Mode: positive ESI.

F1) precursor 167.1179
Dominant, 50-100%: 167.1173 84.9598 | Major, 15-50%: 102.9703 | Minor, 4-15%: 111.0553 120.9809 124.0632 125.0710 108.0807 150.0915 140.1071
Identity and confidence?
Tentative composition C9H15N2O+. This scan alone may not settle the call. It comes off at 120 s.

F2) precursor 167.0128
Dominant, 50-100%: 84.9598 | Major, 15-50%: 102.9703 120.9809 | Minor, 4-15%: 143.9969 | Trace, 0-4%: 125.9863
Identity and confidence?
Likely inorganic or metal-containing ion. Estimated probability 0.80. It comes off at 168 s.

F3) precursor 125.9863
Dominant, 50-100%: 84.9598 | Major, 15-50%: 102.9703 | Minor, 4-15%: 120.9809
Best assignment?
Likely calcium adduct ion: CaC3H4NO2+. Estimated probability 0.65. It comes off at 153 s.

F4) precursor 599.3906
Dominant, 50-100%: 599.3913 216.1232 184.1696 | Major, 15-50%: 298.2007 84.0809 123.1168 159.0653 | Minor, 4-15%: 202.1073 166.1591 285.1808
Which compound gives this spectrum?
Tentative composition C31H55N2O9+. Estimated probability 0.67. It comes off at 117 s.
Annotated peaks: m/z 599.3913 precursor; m/z 298.2007 C16H28NO4+; m/z 285.1808 C14H25N2O4+; m/z 216.1232 C10H18NO4+; m/z 202.1073 C9H16NO4+; m/z 184.1696 C11H22NO+; m/z 166.1591 C11H20N+; m/z 159.0653 C7H11O4+; m/z 123.1168 C9H15+; m/z 84.0809 C5H10N+

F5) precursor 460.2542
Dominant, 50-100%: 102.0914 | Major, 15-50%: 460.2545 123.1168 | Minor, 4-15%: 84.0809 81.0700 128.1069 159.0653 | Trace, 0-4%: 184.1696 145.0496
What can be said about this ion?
Tentative composition C22H38NO9+. This scan alone may not settle the call. Estimated probability 0.75. It comes off at 141 s.
Annotated peaks: m/z 460.2545 precursor; m/z 159.0653 C7H11O4+; m/z 128.1069 C7H14NO+; m/z 123.1168 C9H15+; m/z 102.0914 C5H12NO+; m/z 84.0809 C5H10N+; m/z 81.0700 C6H9+

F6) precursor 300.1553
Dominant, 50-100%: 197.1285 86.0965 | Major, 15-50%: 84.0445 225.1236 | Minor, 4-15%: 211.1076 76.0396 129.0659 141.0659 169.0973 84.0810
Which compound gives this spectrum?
C13H22N3O5+; most likely C13H21N3O5 as [M+H]+. No structure assigned. Estimated probability 0.77. It comes off at 96 s.
Annotated peaks: m/z 225.1236 C11H17N2O3+ (loss of C2H5NO2); m/z 211.1076 C10H15N2O3+ (loss of C3H7NO2); m/z 197.1285 C10H17N2O2+ (loss of C3H5NO3); m/z 169.0973 C8H13N2O2+ (loss of C5H9NO3); m/z 141.0659 C6H9N2O2+ (loss of C7H13NO3); m/z 129.0659 C5H9N2O2+ (loss of C8H13NO3); m/z 86.0965 C5H12N+; m/z 84.0810 C5H10N+; m/z 84.0445 C4H6NO+; m/z 76.0396 C2H6NO2+

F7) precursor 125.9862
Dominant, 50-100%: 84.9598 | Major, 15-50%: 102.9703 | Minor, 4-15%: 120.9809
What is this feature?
Likely calcium adduct ion: CaC3H4NO2+. Estimated probability 0.65. It comes off at 165 s.

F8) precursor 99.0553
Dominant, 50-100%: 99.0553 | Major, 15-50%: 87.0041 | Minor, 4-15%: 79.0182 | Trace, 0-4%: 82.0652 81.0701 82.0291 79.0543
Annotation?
C4H7N2O+; most likely C4H6N2O as [M+H]+. No structure assigned. It comes off at 180 s.

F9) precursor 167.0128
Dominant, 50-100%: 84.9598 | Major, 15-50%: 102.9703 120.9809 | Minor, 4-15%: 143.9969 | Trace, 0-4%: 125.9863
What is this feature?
Likely inorganic or metal-containing ion. Estimated probability 0.80. It comes off at 173 s.

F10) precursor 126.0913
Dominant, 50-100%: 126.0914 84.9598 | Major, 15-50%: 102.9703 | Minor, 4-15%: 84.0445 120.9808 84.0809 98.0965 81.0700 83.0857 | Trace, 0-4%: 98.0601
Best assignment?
Composition C7H12NO+; not identified further. Some main peaks are unassigned, so the spectrum may be mixed. It comes off at 100 s.

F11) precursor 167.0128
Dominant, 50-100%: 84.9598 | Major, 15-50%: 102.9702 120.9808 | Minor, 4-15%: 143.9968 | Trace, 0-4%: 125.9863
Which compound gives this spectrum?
Likely inorganic or metal-containing ion. Estimated probability 0.80. It comes off at 191 s.

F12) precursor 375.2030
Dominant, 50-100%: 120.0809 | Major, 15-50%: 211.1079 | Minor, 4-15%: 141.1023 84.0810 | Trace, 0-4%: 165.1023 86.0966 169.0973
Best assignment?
Tentative composition C19H27N4O4+. Estimated probability 0.66. It comes off at 154 s.
Annotated peaks: m/z 211.1079 C10H15N2O3+ (loss of C9H12N2O); m/z 141.1023 C7H13N2O+; m/z 120.0809 C8H10N+; m/z 84.0810 C5H10N+
Structure candidates for C19H26N4O4 [M+H]+, most likely first: CC(C)CC1NC(=O)C(CC(=O)NC(Cc2ccccc2)C(N)=O)NC1=O (in silico) (0.13); not listed (0.87)

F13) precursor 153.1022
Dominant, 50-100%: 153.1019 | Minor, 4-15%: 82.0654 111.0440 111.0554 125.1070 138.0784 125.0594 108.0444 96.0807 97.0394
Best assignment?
C8H13N2O+; most likely C8H12N2O as [M+H]+. No structure assigned. Estimated probability 0.75. It comes off at 133 s.
Annotated peaks: m/z 153.1019 precursor; m/z 138.0784 C7H10N2O+•; m/z 125.1070 C7H13N2+ (loss of CO); m/z 111.0554 C5H7N2O+ (loss of C3H6); m/z 108.0444 C6H6NO+ (loss of C2H7N); m/z 97.0394 C4H5N2O+ (loss of C4H8); m/z 96.0807 C6H10N+ (loss of C2H3NO); m/z 82.0654 C5H8N+ (loss of C3H5NO)
Structure candidates for C8H12N2O [M+H]+, most likely first: 2,3,4,5,7,8-hexahydro-1H-pyrrolo[3,4-b]azepin-6-one, O=C1NCC2=C1CCCCN2 (0.09); 5,5-dimethyl-2,3,3a,4-tetrahydrocyclopenta[c]pyrazol-6-one, CC1(C)CC2CNN=C2C1=O (0.06); CN(C)C=Cc1ccc(N)o1 (in silico) (0.05); not listed (0.80)

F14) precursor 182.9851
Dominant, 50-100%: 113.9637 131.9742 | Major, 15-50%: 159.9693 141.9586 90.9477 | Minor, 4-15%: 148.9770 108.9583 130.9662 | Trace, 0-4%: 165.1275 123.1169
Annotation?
Likely inorganic or metal-containing ion. Estimated probability 0.80. It comes off at 184 s.

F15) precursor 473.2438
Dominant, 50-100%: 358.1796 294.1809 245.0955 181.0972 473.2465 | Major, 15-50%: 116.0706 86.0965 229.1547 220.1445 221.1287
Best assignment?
Formula candidates: C21H37N4O6S+, score 0.08. By mass alone: 116.0706 C5H10NO2+, 86.0965 C5H12N+. It comes off at 109 s.

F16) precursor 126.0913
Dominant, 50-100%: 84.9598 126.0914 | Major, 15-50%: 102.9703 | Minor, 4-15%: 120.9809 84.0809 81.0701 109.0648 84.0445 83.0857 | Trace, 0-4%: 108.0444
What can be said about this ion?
Composition C7H12NO+; not identified further. Some main peaks are unassigned, so the spectrum may be mixed. It comes off at 119 s.

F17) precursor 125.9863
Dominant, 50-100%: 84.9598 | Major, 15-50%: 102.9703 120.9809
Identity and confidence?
Likely calcium adduct ion: CaC3H4NO2+. Estimated probability 0.65. It comes off at 171 s.

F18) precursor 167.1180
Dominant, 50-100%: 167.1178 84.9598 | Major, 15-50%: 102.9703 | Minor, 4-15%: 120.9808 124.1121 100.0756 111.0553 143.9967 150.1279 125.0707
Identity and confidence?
Composition C9H15N2O+; not identified further. This scan alone may not settle the call. It comes off at 114 s.

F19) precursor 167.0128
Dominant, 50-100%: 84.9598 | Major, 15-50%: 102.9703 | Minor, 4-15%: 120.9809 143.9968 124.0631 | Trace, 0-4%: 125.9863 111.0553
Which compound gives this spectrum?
Likely inorganic or metal-containing ion. Estimated probability 0.80. It comes off at 162 s.

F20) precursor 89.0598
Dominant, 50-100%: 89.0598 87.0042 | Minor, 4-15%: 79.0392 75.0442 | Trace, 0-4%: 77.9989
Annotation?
Tentative composition C4H9O2+. This scan alone may not settle the call. It comes off at 88 s.

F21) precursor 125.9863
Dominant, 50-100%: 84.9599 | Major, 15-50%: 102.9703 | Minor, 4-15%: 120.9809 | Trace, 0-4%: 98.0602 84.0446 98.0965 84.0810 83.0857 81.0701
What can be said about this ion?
Likely calcium adduct ion: CaC3H4NO2+. Estimated probability 0.65. It comes off at 91 s.

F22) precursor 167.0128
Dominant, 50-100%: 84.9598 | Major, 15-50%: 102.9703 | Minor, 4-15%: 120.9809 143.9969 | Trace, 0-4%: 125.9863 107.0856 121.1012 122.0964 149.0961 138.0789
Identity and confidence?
Likely inorganic or metal-containing ion. Estimated probability 0.80. It comes off at 148 s.

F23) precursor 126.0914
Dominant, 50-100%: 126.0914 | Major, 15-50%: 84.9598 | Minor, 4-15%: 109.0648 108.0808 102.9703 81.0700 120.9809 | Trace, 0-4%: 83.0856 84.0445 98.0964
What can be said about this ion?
C7H12NO+; most likely C7H11NO as [M+H]+. No structure assigned. It comes off at 107 s.

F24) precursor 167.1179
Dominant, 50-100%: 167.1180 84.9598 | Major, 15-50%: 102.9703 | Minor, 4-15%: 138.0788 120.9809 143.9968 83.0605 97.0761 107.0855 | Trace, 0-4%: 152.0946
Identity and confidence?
Tentative composition C9H15N2O+. This scan alone may not settle the call. It comes off at 141 s.

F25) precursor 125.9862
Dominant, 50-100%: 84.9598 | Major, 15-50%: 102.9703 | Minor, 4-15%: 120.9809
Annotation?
Likely calcium adduct ion: CaC3H4NO2+. Estimated probability 0.65. It comes off at 189 s.

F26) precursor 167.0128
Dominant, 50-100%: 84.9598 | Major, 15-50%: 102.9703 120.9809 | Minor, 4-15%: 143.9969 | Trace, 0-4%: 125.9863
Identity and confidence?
Likely inorganic or metal-containing ion. Estimated probability 0.80. It comes off at 179 s.

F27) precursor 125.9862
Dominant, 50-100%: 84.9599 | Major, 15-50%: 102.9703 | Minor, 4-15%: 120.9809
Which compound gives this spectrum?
Likely calcium adduct ion: CaC3H4NO2+. Estimated probability 0.65. It comes off at 183 s.

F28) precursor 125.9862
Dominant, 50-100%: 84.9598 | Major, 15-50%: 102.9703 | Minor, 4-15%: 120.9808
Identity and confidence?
Likely calcium adduct ion: CaC3H4NO2+. Estimated probability 0.65. It comes off at 159 s.

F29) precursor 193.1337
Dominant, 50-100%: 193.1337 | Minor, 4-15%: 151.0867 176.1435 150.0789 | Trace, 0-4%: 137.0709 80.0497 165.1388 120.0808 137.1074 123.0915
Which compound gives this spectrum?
C11H17N2O+; most likely C11H16N2O as [M+H]+. No structure assigned. Estimated probability 0.86. It comes off at 149 s.
Annotated peaks: m/z 193.1337 precursor; m/z 165.1388 C10H17N2+ (loss of CO); m/z 151.0867 C8H11N2O+ (loss of C3H6); m/z 150.0789 C8H10N2O+•; m/z 137.1074 C8H13N2+ (loss of C3H4O); m/z 137.0709 C7H9N2O+ (loss of C4H8); m/z 123.0915 C7H11N2+ (loss of C4H6O); m/z 120.0808 C8H10N+ (loss of C3H7NO); m/z 80.0497 C5H6N+ (loss of C6H11NO)
Structure candidates for C11H16N2O [M+H]+, most likely first: Le-pyrrolopyrazine B, CC(C)Cc1ncc2n(c1=O)CCC2 (0.20); 3-propan-2-yl-3,4,6,7-tetrahydro-1H-quinoxalin-2-one, CC(C)C1NC2=CCCC=C2NC1=O (0.03); not listed (0.77)

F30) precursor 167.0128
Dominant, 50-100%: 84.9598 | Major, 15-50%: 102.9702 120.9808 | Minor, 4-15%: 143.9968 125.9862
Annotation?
Likely inorganic or metal-containing ion. Estimated probability 0.80. It comes off at 185 s.

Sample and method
Organism: Homo sapiens
Instrument: Q Exactive
Clinical group: no disease reported
Extract: methanol-water (1:1)
Material: tooth powder
Method: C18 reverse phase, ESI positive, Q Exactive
Title: phase2 1000 teeth
